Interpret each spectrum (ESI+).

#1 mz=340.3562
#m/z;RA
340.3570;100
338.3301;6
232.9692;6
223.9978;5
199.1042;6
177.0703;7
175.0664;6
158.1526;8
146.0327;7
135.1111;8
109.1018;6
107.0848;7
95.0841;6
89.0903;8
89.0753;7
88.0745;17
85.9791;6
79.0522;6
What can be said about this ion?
Tentative composition C22H46NO+. A better scan would help confirm this. Retention time: 618 s.

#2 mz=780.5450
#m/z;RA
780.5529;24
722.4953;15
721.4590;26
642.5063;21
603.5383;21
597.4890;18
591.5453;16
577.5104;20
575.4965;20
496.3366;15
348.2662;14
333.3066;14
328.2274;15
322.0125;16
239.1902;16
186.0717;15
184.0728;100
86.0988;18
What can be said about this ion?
Tentative composition C42H80NNaO8P+. A better scan would help confirm this. Retention time: 540 s.
Peak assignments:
  328.2274 C21H30NO2+
  496.3366 C24H51NO7P+
  603.5383 C39H71O4+ (C3H9NNaO4P lost)
  780.5529 C42H80NNaO8P+ precursor

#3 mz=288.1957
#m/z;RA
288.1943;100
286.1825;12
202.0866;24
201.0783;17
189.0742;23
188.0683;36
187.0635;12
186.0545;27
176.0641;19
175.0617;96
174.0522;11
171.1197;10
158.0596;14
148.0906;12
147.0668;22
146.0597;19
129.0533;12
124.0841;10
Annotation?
Composition C18H26NO2+; not identified further. Retention time: 621 s.

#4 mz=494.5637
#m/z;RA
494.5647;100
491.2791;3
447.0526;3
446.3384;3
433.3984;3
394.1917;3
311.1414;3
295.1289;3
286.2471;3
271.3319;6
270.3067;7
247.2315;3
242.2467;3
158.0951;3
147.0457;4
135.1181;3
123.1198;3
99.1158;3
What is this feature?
Tentative composition C34H72N+. A better scan would help confirm this. Retention time: 553 s.

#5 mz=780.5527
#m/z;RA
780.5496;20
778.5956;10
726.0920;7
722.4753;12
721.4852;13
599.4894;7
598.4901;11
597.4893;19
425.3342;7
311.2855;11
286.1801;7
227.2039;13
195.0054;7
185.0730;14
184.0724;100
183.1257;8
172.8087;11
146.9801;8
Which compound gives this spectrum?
Probably PC 36:5, C44H78NO8P, as [M+H]+. Retention time: 578 s.
Peak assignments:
  184.0724 C5H15NO4P+
  195.0054 C5H8O6P+
  286.1801 C18H24NO2+
  597.4893 C39H65O4+ (C5H14NO4P lost)
  722.4753 C40H69NO8P+ (C4H10 lost)
  780.5496 C44H79NO8P+ precursor

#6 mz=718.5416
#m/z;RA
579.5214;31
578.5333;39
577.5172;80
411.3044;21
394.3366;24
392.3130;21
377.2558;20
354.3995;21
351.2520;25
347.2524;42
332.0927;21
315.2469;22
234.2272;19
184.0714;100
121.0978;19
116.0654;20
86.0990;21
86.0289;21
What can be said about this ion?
Tentative composition C39H77NO8P+. Class: Glycerophospholipids. Retention time: 517 s.
Peak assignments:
  184.0714 C9H12O4+•
  351.2520 C21H35O4+
  411.3044 C24H44O3P+
  577.5172 C37H69O4+ (C2H8NO4P lost)

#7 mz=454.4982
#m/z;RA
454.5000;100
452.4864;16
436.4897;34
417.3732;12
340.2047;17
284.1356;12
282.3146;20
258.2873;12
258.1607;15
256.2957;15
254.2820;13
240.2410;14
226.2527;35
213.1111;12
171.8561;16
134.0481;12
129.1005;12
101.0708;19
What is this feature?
Tentative composition C30H64NO+. Some main peaks are unassigned, so the spectrum may be mixed. Retention time: 586 s.

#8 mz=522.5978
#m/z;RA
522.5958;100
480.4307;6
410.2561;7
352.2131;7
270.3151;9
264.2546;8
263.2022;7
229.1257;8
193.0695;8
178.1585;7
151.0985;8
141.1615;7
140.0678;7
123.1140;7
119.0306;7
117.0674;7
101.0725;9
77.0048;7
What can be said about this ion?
Tentative composition C36H76N+. Retention time: 538 s.

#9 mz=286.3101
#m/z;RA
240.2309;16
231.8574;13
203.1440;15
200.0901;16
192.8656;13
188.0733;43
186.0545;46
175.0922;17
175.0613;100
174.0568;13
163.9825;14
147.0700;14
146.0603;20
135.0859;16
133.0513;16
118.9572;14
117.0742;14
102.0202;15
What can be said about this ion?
Tentative composition C18H40NO+. Some main peaks are unassigned, so the spectrum may be mixed. Retention time: 565 s.

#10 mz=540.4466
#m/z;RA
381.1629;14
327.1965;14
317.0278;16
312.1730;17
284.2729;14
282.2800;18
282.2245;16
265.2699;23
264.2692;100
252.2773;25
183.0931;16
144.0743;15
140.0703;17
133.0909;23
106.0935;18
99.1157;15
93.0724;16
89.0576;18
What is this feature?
Tentative composition C28H62NO8+. This spectrum alone may not be enough to confirm it. Some main peaks are unassigned, so the spectrum may be mixed. Retention time: 515 s.

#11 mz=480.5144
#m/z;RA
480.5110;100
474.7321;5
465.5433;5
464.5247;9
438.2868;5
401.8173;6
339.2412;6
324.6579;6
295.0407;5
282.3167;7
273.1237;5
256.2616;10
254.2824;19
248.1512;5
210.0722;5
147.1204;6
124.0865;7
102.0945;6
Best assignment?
Tentative composition C32H66NO+. Retention time: 550 s.

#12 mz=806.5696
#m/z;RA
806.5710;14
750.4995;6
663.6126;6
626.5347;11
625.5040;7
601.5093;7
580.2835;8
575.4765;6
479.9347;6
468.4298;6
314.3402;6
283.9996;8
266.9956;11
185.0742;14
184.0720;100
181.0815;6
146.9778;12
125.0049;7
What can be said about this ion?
C46H81NO8P+; most likely C46H80NO8P as [M+H]+. No structure assigned. Class: Glycerophospholipids. Retention time: 601 s.
Peak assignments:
  184.0720 C5H15NO4P+
  314.3402 C20H44NO+
  575.4765 C33H68O5P+
  806.5710 C46H81NO8P+ precursor

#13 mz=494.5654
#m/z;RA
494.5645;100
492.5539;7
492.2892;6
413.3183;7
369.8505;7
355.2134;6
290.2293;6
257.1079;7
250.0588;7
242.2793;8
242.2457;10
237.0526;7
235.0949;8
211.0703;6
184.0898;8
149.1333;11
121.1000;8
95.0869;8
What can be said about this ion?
Tentative composition C34H72N+. Retention time: 522 s.

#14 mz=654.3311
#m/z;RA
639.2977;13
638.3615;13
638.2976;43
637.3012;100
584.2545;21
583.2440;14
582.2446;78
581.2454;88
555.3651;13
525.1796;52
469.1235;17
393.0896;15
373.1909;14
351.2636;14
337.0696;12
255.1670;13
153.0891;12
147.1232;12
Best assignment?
Tentative composition C33H54NO8P2+. This spectrum alone may not be enough to confirm it. Retention time: 528 s.
Peak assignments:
  351.2636 C18H40O4P+
  393.0896 C18H21NO5P2+•
  525.1796 C25H35O8P2+ (C8H19N lost)
  581.2454 C29H43O8P2+ (C4H11N lost)
  583.2440 C28H43NO8P2+•
  584.2545 C28H44NO8P2+ (C5H10 lost)
  637.3012 C33H51O8P2+ (NH3 lost)
  638.2976 C32H50NO8P2+ (CH4 lost)

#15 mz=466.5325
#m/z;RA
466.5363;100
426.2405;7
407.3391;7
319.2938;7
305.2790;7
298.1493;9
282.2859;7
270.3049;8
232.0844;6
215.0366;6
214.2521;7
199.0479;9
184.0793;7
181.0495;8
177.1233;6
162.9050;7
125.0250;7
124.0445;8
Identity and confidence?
Tentative composition C32H68N+. A better scan would help confirm this. Retention time: 549 s.

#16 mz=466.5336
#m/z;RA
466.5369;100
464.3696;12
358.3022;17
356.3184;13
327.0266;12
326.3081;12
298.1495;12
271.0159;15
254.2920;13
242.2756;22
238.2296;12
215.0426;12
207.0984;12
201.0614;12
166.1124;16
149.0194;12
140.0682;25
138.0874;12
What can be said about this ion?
Tentative composition C32H68N+. A better scan would help confirm this. Some main peaks are unassigned, so the spectrum may be mixed. Retention time: 518 s.

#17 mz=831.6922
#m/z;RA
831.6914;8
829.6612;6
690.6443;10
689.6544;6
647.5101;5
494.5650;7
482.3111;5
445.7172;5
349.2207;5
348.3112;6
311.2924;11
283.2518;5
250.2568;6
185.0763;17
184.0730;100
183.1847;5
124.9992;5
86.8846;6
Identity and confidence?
Tentative composition C47H96N2O7P+. Retention time: 572 s.
Peak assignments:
  183.1847 C11H23N2+
  184.0730 C5H15NO4P+
  311.2924 C20H39O2+
  348.3112 C19H42NO4+
  494.5650 C34H72N+
  647.5101 C35H72N2O6P+ (C12H24O lost)
  831.6914 C47H96N2O7P+ precursor

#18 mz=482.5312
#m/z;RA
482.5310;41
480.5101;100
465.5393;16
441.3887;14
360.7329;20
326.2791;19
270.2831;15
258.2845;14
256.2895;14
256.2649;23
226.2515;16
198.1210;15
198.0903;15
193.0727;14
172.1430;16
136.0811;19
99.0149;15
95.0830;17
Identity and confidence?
By mass alone: 172.1430 C8H18N3O+. Ranked ion formulas (unconfirmed): C32H68NO+ (31% of fragment height). Retention time: 508 s.

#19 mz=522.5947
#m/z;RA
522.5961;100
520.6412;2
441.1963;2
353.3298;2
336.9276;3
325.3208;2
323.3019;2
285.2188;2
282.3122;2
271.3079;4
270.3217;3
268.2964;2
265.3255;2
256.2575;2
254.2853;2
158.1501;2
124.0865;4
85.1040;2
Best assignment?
Tentative composition C36H76N+. A better scan would help confirm this. Retention time: 601 s.

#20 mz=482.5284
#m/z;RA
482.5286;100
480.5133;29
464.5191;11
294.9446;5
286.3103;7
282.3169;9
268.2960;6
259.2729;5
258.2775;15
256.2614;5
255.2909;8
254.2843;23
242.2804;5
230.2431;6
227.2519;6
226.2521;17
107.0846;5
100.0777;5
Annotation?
Composition C32H68NO+; not identified further. A better scan would help confirm this. Retention time: 591 s.

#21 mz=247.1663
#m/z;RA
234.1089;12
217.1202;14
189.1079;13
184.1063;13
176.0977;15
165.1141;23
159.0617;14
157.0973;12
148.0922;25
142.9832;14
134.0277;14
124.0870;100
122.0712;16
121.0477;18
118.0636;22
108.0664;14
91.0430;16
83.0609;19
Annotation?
Tentative composition C12H19N6+. A better scan would help confirm this. Some main peaks are unassigned, so the spectrum may be mixed. Retention time: 580 s.

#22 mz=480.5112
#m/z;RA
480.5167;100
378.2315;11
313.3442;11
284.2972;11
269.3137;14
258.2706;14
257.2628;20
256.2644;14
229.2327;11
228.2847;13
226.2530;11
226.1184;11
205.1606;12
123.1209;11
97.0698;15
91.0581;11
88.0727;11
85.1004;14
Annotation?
Tentative composition C32H66NO+. A better scan would help confirm this. Retention time: 518 s.

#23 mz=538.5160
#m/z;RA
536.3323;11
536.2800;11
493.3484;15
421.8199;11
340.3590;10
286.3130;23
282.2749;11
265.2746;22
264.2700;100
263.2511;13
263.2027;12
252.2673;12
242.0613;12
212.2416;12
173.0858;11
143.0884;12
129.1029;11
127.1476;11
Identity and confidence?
C34H68NO3+; most likely C34H67NO3 as [M+H]+. No structure assigned. Retention time: 573 s.

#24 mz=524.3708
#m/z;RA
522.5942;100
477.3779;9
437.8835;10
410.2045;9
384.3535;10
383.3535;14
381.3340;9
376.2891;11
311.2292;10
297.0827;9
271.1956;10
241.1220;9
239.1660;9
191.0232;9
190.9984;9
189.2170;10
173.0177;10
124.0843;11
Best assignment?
Tentative composition C26H55NO7P+. Some main peaks are unassigned, so the spectrum may be mixed. Retention time: 514 s.

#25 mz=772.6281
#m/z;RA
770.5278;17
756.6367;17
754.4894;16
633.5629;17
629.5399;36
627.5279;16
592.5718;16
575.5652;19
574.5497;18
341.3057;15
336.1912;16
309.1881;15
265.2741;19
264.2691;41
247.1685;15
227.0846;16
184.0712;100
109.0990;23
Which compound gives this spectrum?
Tentative composition C44H87NO7P+. A better scan would help confirm this. Retention time: 585 s.

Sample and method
Species: Pseudomonas aeruginosa
Acquired on: maXis
Sample: treatment: bicarbonate; strain: PACF09
Dataset: Bicarbonate and Pseudomonas 3D
